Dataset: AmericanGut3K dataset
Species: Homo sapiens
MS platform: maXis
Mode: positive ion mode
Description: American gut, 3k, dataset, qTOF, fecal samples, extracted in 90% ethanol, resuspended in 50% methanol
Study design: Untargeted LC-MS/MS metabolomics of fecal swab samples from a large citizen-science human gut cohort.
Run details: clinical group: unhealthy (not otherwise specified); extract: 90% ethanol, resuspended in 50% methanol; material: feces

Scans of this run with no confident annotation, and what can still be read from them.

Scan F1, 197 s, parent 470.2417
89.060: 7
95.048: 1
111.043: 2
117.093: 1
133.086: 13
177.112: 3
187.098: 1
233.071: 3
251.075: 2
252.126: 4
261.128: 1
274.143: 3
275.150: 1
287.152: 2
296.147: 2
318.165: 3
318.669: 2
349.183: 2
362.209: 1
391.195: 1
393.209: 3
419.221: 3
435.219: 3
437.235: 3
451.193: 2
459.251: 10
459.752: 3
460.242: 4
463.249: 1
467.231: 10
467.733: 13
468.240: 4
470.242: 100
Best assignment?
Low-mass fragments fit 89.060 C4H9O2+. Possible markers: 89.060 (polyethylene glycol unit).

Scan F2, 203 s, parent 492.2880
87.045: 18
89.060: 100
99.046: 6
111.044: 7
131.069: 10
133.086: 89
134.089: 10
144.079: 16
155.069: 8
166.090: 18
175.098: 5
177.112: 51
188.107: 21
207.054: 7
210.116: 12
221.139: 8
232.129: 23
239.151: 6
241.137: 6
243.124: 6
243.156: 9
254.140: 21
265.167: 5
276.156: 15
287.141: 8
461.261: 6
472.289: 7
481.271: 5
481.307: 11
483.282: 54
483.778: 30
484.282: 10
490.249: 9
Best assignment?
Low-mass fragments fit 89.060 C4H9O2+. Possible markers: 89.060 (polyethylene glycol unit).

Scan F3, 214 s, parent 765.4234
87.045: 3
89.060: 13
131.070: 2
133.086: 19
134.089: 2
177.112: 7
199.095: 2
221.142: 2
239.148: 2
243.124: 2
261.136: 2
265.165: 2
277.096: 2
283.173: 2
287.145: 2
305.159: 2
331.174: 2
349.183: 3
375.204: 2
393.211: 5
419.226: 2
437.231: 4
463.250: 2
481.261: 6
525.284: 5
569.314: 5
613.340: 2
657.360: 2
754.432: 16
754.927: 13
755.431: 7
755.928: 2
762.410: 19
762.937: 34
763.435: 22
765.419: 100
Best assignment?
Low-mass fragments fit 131.070 C6H11O3+, 89.060 C4H9O2+, 87.045 C4H7O2+. Possible markers: 89.060 (polyethylene glycol unit).

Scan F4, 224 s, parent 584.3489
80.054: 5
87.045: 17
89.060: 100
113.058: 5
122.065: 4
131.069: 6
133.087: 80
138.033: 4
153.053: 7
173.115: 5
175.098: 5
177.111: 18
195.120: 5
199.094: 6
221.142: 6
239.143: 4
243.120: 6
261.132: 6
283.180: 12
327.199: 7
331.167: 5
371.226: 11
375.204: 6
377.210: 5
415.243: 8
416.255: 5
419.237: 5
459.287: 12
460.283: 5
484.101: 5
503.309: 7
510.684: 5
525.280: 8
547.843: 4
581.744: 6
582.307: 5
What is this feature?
Low-mass fragments fit 89.060 C4H9O2+, 87.045 C4H7O2+. Possible markers: 89.060 (polyethylene glycol unit).

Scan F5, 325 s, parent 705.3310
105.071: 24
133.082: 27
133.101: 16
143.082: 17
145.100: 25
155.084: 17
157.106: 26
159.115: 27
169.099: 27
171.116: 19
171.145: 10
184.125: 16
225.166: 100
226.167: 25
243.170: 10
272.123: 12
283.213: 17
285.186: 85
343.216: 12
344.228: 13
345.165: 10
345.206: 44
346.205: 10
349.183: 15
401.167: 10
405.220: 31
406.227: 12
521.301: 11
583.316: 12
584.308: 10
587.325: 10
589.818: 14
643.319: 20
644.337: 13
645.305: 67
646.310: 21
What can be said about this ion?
Tentative composition C33H53O16+. Another ion of the same compound would help confirm this.

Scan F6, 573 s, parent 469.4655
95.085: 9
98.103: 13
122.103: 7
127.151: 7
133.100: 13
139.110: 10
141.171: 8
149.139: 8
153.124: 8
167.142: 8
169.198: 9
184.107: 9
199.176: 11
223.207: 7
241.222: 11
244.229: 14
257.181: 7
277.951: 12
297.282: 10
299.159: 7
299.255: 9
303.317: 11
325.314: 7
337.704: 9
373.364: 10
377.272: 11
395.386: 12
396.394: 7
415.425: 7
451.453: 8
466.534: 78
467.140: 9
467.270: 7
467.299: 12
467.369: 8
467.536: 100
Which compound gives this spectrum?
Low-mass fragments fit 149.139 C5H17N4O+, 95.085 C7H11+.
